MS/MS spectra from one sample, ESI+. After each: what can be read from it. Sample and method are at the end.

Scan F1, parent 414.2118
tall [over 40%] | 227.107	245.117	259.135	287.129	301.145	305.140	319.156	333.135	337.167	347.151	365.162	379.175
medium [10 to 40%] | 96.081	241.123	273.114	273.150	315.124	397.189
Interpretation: Ion formula C20H32NO8+; adduct and structure open. Elutes at 8.0 min.

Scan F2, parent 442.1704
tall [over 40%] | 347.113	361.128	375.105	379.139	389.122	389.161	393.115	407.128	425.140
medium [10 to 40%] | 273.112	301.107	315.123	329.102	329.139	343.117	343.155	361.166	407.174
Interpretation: C20H28NO10+; most likely C20H24O10 as [M+NH4]+. No structure assigned. Confidence 0.94. Elutes at 4.4 min.
Peak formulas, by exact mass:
273.112 C16H17O4+ loss of C4H11NO6
301.107 C17H17O5+ loss of C3H11NO5
315.123 C18H19O5+ loss of C2H9NO5
329.102 C18H17O6+ loss of C2H11NO4
329.139 C19H21O5+ loss of CH7NO5
343.117 C19H19O6+ loss of CH9NO4
347.113 C18H19O7+ loss of C2H9NO3
361.128 C19H21O7+ loss of CH7NO3
379.139 C19H23O8+ loss of CH5NO2

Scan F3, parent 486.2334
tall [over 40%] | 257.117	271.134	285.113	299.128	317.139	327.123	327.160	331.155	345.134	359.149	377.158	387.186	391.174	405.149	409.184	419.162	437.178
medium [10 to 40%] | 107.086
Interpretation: C23H36NO10+; most likely C23H32O10 as [M+NH4]+. No structure assigned. Elutes at 9.1 min.

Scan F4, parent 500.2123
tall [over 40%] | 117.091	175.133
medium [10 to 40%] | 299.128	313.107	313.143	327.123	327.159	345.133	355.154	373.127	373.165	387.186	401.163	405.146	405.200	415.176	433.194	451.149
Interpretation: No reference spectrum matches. No confident formula. Low-mass fragments fit 117.091 C6H13O2+. Elutes at 7.8 min.

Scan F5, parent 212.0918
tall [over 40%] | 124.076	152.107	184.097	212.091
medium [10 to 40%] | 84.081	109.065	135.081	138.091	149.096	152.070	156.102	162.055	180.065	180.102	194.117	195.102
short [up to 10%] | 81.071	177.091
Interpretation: Best ion formula, uncertain: C10H14NO4+. The call may need more than this one scan. Confidence 0.84. Elutes at 4.8 min.
Peak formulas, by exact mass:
81.071 C6H9+ loss of C4H5NO4
84.081 C5H10N+ loss of C5H4O4
109.065 C7H9O+ loss of C3H5NO3
124.076 C7H10NO+ loss of C3H4O3
135.081 C9H11O+ loss of CH3NO3
138.091 C8H12NO+ loss of C2H2O3
152.070 C8H10NO2+ loss of C2H4O2
156.102 C8H14NO2+ loss of C2O2
162.055 C9H8NO2+ loss of CH6O2
184.097 C9H14NO3+ loss of CO
212.091 C10H14NO4+ (precursor)

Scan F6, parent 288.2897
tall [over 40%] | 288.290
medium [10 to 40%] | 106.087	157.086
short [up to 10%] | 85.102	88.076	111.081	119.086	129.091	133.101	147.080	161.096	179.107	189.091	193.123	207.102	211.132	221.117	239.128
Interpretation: Ion formula C17H38NO2+; adduct and structure open. Elutes at 8.9 min.

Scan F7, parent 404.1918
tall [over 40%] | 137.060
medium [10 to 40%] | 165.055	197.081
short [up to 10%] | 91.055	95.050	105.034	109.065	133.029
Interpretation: Best ion formula, uncertain: C18H30NO9+. Confidence 0.56. Elutes at 8.8 min.
Peak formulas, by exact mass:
91.055 C7H7+
95.050 C6H7O+
105.034 C7H5O+
109.065 C7H9O+
133.029 C8H5O2+
137.060 C8H9O2+
165.055 C9H9O3+
197.081 C10H13O4+

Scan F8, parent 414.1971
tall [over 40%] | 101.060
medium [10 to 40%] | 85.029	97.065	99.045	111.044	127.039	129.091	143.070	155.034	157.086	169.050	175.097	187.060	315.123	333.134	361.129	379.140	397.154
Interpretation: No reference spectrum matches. Candidate ion formulas, none certain: C16H32NO11+ (73% of fragment height). Low-mass fragments fit 157.086 C8H13O3+, 143.070 C7H11O3+, 129.091 C7H13O2+, 127.039 C6H7O3+, 111.044 C6H7O2+, 101.060 C5H9O2+, 99.045 C5H7O2+, 97.065 C6H9O+, 85.029 C4H5O2+. Elutes at 3.9 min.

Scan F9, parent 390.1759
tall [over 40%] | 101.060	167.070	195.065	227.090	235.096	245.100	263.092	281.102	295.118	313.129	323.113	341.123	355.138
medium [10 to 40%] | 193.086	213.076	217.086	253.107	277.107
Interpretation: C17H28NO9+; most likely C17H24O9 as [M+NH4]+. No structure assigned. Confidence 0.99. Elutes at 6.3 min.
Peak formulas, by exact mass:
101.060 C5H9O2+
167.070 C9H11O3+
193.086 C11H13O3+ loss of C6H15NO6
195.065 C10H11O4+ loss of C7H17NO5
213.076 C10H13O5+ loss of C7H15NO4
253.107 C13H17O5+ loss of C4H11NO4
263.092 C14H15O5+ loss of C3H13NO4
277.107 C15H17O5+ loss of C2H11NO4
281.102 C14H17O6+ loss of C3H11NO3
295.118 C15H19O6+ loss of C2H9NO3
313.129 C15H21O7+ loss of C2H7NO2
323.113 C16H19O7+ loss of CH9NO2
341.123 C16H21O8+ loss of CH7NO
355.138 C17H23O8+ loss of H2O + NH3

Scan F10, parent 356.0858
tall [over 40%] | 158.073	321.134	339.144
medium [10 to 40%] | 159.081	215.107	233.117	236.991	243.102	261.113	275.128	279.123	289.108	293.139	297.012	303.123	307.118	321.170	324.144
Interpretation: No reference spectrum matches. No confident formula. Mass differences fit C3H9N to 297.012. Elutes at 5.4 min.

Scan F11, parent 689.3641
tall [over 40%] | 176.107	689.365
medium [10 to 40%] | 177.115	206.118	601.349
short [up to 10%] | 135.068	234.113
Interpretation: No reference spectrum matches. Candidate ion formulas, none certain: C36H53N2O11+ (95% of fragment height). Elutes at 6.4 min.

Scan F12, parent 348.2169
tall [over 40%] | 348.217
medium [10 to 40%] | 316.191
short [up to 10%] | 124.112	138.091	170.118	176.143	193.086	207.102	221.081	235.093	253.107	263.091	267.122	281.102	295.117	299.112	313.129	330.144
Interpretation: C20H30NO4+; most likely C20H29NO4 as [M+H]+. No structure assigned. Confidence 0.71. Elutes at 4.7 min.
Peak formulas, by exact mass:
124.112 C8H14N+
138.091 C8H12NO+
170.118 C9H16NO2+ loss of C11H14O2
176.143 C12H18N+ loss of C8H12O4
193.086 C11H13O3+ loss of C9H17NO
207.102 C12H15O3+ loss of C8H15NO
221.081 C12H13O4+ loss of C8H17N
316.191 C19H26NO3+ loss of CH4O
348.217 C20H30NO4+ (precursor)

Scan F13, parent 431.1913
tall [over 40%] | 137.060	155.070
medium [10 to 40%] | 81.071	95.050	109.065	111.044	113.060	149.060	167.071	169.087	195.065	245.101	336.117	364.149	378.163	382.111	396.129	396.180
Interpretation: C20H31O10+; most likely C20H30O10 as [M+H]+. No structure assigned. Confidence 0.81. Elutes at 5.8 min.
Peak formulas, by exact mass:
81.071 C6H9+
95.050 C6H7O+
109.065 C7H9O+
111.044 C6H7O2+
113.060 C6H9O2+
137.060 C8H9O2+
149.060 C9H9O2+
155.070 C8H11O3+
167.071 C9H11O3+
169.087 C9H13O3+
195.065 C10H11O4+

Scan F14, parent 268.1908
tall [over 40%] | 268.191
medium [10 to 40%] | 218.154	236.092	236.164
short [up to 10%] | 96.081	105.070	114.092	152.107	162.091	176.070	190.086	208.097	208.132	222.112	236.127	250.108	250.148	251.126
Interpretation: Ion formula C15H26NO3+; adduct and structure open. Elutes at 4.8 min.

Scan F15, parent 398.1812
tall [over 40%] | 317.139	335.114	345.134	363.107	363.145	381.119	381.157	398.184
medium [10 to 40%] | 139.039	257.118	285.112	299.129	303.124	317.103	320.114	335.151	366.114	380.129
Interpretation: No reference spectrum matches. No confident formula. Mass differences fit H2O + NH3 to 363.145. Low-mass fragments fit 139.039 C7H7O3+. Elutes at 4.1 min.

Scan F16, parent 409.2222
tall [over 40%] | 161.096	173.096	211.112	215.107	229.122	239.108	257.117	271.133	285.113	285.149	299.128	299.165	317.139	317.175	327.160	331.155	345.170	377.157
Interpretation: Best ion formula, uncertain: C22H33O7+. The call may need more than this one scan. Confidence 0.67. Elutes at 8.7 min.
Peak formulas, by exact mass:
161.096 C11H13O+
173.096 C12H13O+
211.112 C15H15O+ loss of C7H18O6
215.107 C14H15O2+ loss of C8H18O5
229.122 C15H17O2+ loss of C7H16O5
299.165 C19H23O3+ loss of C3H10O4
317.175 C19H25O4+ loss of C3H8O3
327.160 C20H23O4+ loss of C2H10O3
331.155 C19H23O5+ loss of C3H10O2
345.170 C20H25O5+ loss of C2H8O2

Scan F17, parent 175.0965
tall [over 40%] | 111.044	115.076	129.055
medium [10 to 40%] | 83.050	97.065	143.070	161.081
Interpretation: Likely Dimethyl adipate, COC(=O)CCCCC(=O)OC (C8H14O4, [M+H]+). Confidence 0.75. Elutes at 5.9 min.
Peak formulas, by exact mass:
83.050 C5H7O+ loss of C3H8O3
97.065 C6H9O+ loss of C2H6O3
111.044 C6H7O2+ loss of C2H8O2
115.076 C6H11O2+ from *CCCCC(=O)OC
129.055 C6H9O3+ loss of C2H6O
143.070 C7H11O3+ loss of CH4O
161.081 C7H13O4+ loss of CH2
Chance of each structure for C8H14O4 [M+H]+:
Dimethyl adipate, COC(=O)CCCCC(=O)OC, p=75%
something else, p=25%

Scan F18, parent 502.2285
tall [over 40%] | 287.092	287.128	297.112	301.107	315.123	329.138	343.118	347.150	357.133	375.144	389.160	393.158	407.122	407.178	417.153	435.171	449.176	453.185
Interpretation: Probably not a sample metabolite as such: calcium adduct ion, CaC18H39N4O8Na+. Confidence 0.50. Elutes at 6.7 min.

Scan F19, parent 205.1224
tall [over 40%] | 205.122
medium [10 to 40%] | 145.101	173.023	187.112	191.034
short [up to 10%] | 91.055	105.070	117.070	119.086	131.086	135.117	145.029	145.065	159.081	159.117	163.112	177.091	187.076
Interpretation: Ion formula C13H17O2+; adduct and structure open. Confidence 1.00. Elutes at 6.0 min.
Peak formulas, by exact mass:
91.055 C7H7+ loss of C6H10O2
105.070 C8H9+ loss of C5H8O2
117.070 C9H9+ loss of C4H8O2
119.086 C9H11+ loss of C4H6O2
131.086 C10H11+ loss of C3H6O2
135.117 C10H15+ loss of C3H2O2
145.065 C10H9O+ loss of C3H8O
145.101 C11H13+ loss of C2H4O2
159.081 C11H11O+ loss of C2H6O
159.117 C12H15+ loss of CH2O2
163.112 C11H15O+ loss of C2H2O
177.091 C11H13O2+ loss of C2H4
187.112 C13H15O+ loss of H2O
205.122 C13H17O2+ (precursor)

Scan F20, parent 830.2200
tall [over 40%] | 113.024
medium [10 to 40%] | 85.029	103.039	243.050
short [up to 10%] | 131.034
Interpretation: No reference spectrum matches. No confident formula. Low-mass fragments fit 113.024 C5H5O3+, 103.039 C4H7O3+, 85.029 C4H5O2+. Elutes at 8.5 min.

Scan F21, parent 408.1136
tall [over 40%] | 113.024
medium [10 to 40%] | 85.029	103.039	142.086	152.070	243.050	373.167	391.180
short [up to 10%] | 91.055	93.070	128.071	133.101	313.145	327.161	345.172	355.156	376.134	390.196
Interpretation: Ion formula C15H22NO12+; adduct and structure open. This scan alone may not settle the call. Confidence 0.95. Elutes at 6.4 min.
Peak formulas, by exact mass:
85.029 C4H5O2+
91.055 C7H7+
93.070 C7H9+
103.039 C4H7O3+
113.024 C5H5O3+
133.101 C10H13+
152.070 C8H10NO2+
243.050 C10H11O7+ loss of C5H11NO5

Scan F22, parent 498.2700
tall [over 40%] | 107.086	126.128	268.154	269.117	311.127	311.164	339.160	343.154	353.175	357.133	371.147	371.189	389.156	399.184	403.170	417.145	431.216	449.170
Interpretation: Best ion formula, uncertain: C25H40NO9+. This scan alone may not settle the call. Elutes at 9.2 min.

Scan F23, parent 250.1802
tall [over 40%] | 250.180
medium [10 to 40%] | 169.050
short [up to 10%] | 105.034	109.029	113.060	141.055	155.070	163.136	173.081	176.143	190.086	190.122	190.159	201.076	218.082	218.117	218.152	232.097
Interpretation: Best ion formula, uncertain: C15H24NO2+. Elutes at 4.5 min.

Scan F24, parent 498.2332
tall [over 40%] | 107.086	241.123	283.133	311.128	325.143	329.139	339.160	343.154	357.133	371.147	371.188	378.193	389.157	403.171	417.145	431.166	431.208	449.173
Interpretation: Best ion formula, uncertain: C24H36NO10+. Elutes at 9.0 min.

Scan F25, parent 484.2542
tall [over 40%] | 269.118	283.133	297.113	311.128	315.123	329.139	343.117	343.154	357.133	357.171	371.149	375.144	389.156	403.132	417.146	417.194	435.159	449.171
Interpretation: Best ion formula, uncertain: C24H38NO9+. Another ion of the same compound would help confirm this. Much of the strong signal is not assigned to this ion. Elutes at 7.8 min.

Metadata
Source given for the study: environmental samples
MS platform: Q Exactive
Sample: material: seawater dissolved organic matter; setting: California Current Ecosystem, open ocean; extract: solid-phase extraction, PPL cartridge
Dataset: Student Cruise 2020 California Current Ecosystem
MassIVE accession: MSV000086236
